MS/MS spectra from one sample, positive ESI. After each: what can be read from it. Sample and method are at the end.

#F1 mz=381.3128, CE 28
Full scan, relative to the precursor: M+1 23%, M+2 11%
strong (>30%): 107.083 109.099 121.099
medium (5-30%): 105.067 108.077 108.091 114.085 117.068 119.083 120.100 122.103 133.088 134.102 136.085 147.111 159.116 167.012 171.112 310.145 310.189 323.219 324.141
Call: Ion formula probably C27H41O+. The call may need more than this one scan. Much of the strong signal is not assigned to this ion. It comes off at 602 s.

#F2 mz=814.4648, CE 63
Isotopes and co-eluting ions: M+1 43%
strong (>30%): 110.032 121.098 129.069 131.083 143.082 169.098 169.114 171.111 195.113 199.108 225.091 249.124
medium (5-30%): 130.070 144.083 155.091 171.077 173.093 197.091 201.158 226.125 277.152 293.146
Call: Low-mass fragments fit 155.091 C6H11N4O+, 129.069 C10H9+. It comes off at 605 s.

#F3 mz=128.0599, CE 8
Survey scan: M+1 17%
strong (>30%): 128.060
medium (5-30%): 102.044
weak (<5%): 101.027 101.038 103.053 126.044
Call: Low-mass fragments fit 101.038 C8H5+. It comes off at 605 s.

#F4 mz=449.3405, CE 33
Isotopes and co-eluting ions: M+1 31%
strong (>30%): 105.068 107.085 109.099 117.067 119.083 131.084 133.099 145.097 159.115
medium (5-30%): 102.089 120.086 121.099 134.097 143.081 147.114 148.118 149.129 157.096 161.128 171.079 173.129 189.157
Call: Low-mass fragments fit 159.115 C12H15+, 131.084 C10H11+, 121.099 C9H13+, 107.085 C8H11+, 105.068 C8H9+. It comes off at 605 s.

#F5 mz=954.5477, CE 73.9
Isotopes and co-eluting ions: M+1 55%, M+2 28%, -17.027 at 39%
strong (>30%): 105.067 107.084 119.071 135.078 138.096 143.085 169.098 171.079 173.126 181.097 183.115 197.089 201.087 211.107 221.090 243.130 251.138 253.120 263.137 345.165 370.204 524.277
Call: Low-mass fragments fit 143.085 C11H11+, 107.084 C8H11+. It comes off at 608 s.

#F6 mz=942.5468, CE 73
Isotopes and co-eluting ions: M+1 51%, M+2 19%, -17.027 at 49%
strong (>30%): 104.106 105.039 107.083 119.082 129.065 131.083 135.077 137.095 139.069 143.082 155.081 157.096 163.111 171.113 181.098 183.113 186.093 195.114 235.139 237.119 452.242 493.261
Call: Low-mass fragments fit 163.111 C11H15O+, 157.096 C7H13N2O2+, 104.106 C5H14NO+. Possible markers: 104.106 (choline). It comes off at 608 s.

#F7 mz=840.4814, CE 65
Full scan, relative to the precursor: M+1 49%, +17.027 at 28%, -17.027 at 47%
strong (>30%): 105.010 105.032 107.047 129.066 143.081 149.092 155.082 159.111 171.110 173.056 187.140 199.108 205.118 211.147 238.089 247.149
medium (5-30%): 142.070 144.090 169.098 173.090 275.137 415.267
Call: Low-mass fragments fit 173.090 C7H13N2O3+. It comes off at 608 s.

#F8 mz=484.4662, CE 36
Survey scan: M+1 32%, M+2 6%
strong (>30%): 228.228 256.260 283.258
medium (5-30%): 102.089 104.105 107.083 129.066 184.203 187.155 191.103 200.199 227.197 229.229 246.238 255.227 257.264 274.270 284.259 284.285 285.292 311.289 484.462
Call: Ion formula probably C30H62NO3+. A better scan would help confirm this. Much of the strong signal is not assigned to this ion. It comes off at 613 s.

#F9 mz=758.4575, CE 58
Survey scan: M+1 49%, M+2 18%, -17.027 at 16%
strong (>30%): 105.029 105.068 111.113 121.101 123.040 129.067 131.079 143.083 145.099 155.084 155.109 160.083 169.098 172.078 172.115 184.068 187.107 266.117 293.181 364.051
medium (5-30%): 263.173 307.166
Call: Low-mass fragments fit 155.084 C12H11+, 121.101 C9H13+. It comes off at 613 s.

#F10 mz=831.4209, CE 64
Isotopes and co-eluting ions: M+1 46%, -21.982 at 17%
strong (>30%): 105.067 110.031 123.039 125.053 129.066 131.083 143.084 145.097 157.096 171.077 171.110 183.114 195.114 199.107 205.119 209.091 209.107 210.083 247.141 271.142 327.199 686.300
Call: Low-mass fragments fit 143.084 C11H11+. It comes off at 614 s.

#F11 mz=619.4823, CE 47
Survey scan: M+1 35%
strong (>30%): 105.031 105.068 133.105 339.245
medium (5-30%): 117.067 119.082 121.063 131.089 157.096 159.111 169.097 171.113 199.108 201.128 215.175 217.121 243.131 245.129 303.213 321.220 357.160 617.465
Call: No confident match or formula. It comes off at 617 s.

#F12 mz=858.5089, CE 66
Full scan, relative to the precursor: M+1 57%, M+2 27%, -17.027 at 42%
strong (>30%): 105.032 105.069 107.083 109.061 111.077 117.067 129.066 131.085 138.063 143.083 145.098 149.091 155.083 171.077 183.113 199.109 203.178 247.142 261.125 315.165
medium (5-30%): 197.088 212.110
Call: Low-mass fragments fit 131.085 C10H11+, 105.069 C8H9+. It comes off at 617 s.

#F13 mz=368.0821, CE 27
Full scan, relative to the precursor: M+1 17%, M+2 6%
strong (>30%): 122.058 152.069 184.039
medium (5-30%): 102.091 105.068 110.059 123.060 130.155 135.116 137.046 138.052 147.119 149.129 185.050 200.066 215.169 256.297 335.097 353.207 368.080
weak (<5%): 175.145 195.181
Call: Ion formula C16H16F2N3O3S+; adduct and structure open. It comes off at 617 s.

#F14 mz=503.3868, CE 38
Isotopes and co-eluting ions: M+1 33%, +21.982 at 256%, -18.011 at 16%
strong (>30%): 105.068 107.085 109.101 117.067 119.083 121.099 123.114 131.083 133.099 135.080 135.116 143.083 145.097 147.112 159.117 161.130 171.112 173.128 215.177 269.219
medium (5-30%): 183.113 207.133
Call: Low-mass fragments fit 135.116 C10H15+, 107.085 C8H11+, 105.068 C8H9+. It comes off at 617 s.

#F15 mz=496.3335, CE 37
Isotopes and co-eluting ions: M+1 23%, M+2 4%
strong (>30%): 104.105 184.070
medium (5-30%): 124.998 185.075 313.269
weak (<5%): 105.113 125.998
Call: Ion formula C24H51NO7P+; adduct and structure open. A better scan would help confirm this. It comes off at 620 s.

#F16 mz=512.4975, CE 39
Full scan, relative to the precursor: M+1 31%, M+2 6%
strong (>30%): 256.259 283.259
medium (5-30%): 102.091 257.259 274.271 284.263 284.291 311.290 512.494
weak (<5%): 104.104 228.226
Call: Ion formula C32H66NO3+; adduct and structure open. A better scan would help confirm this. Much of the strong signal is not assigned to this ion. It comes off at 620 s.

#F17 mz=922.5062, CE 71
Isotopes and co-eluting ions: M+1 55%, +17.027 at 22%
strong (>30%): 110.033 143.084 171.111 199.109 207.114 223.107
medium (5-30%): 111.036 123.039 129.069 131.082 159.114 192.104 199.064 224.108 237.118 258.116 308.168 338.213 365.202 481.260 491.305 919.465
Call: Low-mass fragments fit 143.084 C11H11+, 129.069 C10H9+, 110.033 C4H4N3O+. It comes off at 621 s.

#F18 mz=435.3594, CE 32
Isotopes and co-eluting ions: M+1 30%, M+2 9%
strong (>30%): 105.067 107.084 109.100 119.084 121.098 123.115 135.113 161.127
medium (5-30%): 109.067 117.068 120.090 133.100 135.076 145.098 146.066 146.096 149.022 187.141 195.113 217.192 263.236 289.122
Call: Ion formula probably C31H47O+. Much of the strong signal is not assigned to this ion. It comes off at 623 s.

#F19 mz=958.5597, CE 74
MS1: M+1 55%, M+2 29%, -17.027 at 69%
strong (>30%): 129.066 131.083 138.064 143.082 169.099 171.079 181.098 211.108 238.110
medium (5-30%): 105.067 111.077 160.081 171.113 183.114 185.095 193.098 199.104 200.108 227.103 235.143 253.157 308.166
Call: Low-mass fragments fit 169.099 C13H13+. It comes off at 624 s.

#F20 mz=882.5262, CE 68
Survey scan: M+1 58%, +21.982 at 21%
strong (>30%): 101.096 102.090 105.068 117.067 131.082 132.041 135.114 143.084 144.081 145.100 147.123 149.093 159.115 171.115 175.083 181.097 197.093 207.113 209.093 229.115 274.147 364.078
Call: Low-mass fragments fit 171.115 C13H15+, 159.115 C12H15+, 147.123 C5H15N4O+, 145.100 C11H13+, 143.084 C11H11+, 105.068 C8H9+, 101.096 C6H13O+. It comes off at 624 s.

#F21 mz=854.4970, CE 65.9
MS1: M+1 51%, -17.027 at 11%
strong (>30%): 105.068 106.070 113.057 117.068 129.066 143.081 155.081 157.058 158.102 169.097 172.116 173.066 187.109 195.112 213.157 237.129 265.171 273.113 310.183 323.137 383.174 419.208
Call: Low-mass fragments fit 117.068 C9H9+, 105.068 C8H9+. It comes off at 626 s.

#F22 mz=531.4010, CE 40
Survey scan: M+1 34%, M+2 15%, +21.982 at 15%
strong (>30%): 104.999 [C3H5O2S+]
weak (<5%): 145.098 197.128
Call: Ion formula probably C30H59O5S+. A better scan would help confirm this. (p = 0.82). It comes off at 627 s.
Structure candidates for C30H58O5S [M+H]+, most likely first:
Didodecyl 3,3'-sulphinylbispropionate, CCCCCCCCCCCCOC(=O)CC[S+]([O-])CCC(=O)OCCCCCCCCCCCC: 0.27
none of these: 0.73

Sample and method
Organism or sample type: Homo sapiens
Instrument: Agilent 6550 QTOF
This injection: clinical group: unexplained infertility; material: follicular fluid; method: RPLC positive mode; fertility status: UI; sample source: Follicular fluid
Project: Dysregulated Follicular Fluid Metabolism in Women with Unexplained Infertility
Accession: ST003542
